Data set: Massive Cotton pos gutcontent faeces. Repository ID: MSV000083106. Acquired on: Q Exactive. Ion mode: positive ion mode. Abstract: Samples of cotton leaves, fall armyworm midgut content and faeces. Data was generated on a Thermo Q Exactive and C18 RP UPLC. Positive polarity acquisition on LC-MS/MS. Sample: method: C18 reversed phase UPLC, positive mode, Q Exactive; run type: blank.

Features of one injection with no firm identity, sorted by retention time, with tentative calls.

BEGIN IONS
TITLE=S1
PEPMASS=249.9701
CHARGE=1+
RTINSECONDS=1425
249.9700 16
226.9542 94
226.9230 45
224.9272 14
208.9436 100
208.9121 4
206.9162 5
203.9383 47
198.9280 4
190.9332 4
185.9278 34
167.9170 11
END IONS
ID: Reads as inorganic or metal-containing ion. Estimated probability 0.80.

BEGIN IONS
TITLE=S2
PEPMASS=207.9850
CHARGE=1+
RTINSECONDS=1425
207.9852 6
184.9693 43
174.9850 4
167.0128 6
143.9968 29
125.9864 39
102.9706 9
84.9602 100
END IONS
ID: Reads as inorganic or metal-containing ion. Estimated probability 0.80.

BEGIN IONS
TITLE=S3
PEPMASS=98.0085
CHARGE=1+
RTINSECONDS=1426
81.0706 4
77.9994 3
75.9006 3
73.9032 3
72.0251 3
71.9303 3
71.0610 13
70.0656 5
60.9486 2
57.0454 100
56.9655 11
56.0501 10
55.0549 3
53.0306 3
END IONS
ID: Formula: undetermined. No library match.
